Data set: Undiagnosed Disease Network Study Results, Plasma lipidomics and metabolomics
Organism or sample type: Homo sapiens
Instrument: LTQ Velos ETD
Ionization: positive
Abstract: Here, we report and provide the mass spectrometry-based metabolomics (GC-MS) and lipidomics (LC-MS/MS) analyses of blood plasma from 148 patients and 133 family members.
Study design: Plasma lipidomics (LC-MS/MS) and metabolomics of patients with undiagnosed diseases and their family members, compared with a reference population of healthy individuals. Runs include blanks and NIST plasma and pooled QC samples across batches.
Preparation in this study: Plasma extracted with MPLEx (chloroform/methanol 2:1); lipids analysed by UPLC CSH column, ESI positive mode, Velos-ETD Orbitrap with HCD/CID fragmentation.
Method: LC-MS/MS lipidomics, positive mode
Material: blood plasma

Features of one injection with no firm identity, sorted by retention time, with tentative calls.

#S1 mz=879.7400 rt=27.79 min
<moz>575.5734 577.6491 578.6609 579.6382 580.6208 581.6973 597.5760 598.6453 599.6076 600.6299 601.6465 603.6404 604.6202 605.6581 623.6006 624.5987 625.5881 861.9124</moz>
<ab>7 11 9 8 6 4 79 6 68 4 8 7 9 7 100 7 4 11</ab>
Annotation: Composition C55H100NaO6+; not identified further. This scan alone may not settle the call.

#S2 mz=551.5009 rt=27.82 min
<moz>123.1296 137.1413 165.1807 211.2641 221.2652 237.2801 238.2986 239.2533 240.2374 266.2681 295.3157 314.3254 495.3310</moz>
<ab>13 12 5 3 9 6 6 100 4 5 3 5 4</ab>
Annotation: Composition C35H67O4+; not identified further. This scan alone may not settle the call.

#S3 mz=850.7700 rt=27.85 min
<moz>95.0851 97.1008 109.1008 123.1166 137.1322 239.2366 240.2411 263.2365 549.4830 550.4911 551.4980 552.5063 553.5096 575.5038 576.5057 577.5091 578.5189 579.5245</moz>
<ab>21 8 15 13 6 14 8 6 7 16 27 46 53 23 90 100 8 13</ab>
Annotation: Tentative composition C53H102NO6+. The selected precursor is its M+2 isotope peak.

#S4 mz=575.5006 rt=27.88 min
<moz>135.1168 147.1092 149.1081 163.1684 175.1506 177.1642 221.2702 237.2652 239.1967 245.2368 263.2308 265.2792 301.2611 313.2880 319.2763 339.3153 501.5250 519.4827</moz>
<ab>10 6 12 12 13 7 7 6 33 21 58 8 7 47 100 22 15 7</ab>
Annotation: Tentative composition C37H67O4+. This scan alone may not settle the call.

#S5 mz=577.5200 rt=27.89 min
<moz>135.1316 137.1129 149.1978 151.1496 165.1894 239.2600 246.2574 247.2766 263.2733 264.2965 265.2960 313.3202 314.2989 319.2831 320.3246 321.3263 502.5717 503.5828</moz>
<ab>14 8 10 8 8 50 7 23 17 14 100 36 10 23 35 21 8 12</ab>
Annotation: Composition C37H69O4+; not identified further. This scan alone may not settle the call.

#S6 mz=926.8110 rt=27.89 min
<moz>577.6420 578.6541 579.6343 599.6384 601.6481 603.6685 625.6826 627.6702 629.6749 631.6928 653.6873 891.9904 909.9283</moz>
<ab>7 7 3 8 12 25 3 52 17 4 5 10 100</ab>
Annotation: Composition C59H108NO6+; not identified further. This scan alone may not settle the call.

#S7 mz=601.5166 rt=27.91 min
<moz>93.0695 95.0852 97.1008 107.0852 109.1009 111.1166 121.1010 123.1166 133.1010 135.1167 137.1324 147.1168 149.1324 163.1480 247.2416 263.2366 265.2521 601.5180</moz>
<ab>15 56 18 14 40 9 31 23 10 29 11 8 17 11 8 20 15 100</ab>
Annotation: Tentative composition C39H69O4+. Estimated probability 0.85.
Assigned peaks: 601.5180 = C39H69O4+ (precursor) | 265.2521 = C18H33O+ | 263.2366 = C18H31O+ | 247.2416 = C18H31+ | 163.1480 = C12H19+ | 149.1324 = C11H17+ | 147.1168 = C11H15+ | 137.1324 = C10H17+ | 135.1167 = C10H15+ | 133.1010 = C10H13+ | 123.1166 = C9H15+ | 121.1010 = C9H13+ | 111.1166 = C8H15+ | 109.1009 = C8H13+ | 107.0852 = C8H11+ | 97.1008 = C7H13+ | 95.0852 = C7H11+ | 93.0695 = C7H9+

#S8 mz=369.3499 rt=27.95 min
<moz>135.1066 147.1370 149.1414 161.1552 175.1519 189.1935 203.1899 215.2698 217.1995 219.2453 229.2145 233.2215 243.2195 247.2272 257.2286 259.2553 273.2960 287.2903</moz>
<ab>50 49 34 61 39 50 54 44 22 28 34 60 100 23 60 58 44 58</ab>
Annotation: Composition C27H45+; not identified further. This scan alone may not settle the call. Some main peaks are unassigned, so the spectrum may be mixed.

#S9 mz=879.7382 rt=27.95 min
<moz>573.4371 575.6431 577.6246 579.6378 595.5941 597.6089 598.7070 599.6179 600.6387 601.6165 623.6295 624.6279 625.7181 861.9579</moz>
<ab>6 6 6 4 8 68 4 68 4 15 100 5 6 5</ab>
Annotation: Composition C55H100NaO6+; not identified further. This scan alone may not settle the call.

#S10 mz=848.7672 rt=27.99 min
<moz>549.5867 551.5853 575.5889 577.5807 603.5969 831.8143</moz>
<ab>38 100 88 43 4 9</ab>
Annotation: Tentative composition C53H102NO6+. This scan alone may not settle the call.

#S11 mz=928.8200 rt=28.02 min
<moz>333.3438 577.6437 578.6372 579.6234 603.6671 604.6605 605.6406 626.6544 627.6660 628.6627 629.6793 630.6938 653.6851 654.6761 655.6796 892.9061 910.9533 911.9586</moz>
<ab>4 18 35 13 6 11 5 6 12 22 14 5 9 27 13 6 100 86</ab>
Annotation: Tentative composition C59H108NO6+. The selected precursor is its M+2 isotope peak.

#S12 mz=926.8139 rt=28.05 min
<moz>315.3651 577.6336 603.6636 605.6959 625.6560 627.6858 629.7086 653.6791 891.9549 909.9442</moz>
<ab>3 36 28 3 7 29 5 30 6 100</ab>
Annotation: Tentative composition C59H108NO6+.

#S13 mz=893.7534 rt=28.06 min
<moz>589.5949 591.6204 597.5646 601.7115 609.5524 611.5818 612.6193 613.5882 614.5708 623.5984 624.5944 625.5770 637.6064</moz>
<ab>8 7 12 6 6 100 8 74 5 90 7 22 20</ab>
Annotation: Composition C56H102NaO6+; not identified further. This scan alone may not settle the call. Estimated probability 0.94.
Assigned peaks: 625.5770 = C39H77O5+ | 623.5984 = C40H79O4+

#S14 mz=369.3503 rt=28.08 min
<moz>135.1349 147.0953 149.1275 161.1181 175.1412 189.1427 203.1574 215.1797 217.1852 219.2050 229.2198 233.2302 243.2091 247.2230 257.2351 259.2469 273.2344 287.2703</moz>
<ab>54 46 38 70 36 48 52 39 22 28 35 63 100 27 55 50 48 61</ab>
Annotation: Tentative composition C27H45+. Some main peaks are unassigned, so the spectrum may be mixed.

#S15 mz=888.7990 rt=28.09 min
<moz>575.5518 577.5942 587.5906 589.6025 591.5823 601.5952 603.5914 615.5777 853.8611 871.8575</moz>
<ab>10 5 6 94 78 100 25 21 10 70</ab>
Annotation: Tentative composition C56H106NO6+. This scan alone may not settle the call.

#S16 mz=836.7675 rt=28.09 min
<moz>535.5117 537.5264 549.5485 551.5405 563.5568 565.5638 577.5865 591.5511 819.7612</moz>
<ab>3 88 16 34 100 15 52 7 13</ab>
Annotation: Tentative composition C52H102NO6+. This scan alone may not settle the call.

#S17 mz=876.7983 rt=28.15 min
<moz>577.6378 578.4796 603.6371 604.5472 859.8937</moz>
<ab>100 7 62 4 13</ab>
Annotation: Composition C55H106NO6+; not identified further. This scan alone may not settle the call.

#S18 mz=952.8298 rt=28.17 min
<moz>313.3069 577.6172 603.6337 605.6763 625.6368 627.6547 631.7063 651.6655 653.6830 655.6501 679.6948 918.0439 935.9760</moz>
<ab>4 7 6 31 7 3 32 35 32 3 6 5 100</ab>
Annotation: Tentative composition C61H110NO6+.

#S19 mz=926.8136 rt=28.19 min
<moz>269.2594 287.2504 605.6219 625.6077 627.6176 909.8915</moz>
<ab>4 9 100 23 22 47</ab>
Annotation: Likely formula C59H104O6 ([M+NH4]+, ion C59H108NO6+). This scan alone may not settle the call. Estimated probability 0.74.
Assigned peaks: 605.6219 = C41H81O2+

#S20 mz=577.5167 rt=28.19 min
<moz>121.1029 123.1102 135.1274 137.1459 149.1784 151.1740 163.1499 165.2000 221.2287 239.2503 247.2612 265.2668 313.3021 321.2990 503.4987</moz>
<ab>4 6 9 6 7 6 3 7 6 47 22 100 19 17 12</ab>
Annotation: Composition C37H69O4+; not identified further. This scan alone may not settle the call.

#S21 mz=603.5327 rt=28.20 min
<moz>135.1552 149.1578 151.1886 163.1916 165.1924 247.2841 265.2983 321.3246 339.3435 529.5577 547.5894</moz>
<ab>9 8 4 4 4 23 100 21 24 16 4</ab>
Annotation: Tentative composition C39H71O4+. This scan alone may not settle the call.

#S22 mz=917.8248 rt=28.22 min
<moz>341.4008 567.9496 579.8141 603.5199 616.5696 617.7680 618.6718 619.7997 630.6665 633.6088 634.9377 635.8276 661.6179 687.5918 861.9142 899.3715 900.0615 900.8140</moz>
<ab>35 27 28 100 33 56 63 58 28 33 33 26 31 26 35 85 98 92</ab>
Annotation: Tentative composition C57H109N2O6+. This scan alone may not settle the call.

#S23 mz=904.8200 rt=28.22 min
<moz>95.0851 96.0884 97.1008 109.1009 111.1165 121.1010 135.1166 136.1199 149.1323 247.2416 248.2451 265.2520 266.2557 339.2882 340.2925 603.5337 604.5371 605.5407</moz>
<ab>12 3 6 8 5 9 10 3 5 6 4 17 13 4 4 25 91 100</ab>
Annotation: Tentative composition C57H108NO6+. The selected precursor is its M+2 isotope peak.

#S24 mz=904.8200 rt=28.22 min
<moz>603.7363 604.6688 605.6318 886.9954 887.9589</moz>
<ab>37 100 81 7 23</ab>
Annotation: Tentative composition C57H108NO6+. The selected precursor is its M+2 isotope peak.

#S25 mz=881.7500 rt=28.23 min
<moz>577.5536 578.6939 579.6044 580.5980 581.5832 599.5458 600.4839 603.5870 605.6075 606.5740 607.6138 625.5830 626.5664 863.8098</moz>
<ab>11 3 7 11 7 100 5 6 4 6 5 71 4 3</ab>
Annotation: Composition C55H102NaO6+; not identified further. This scan alone may not settle the call.
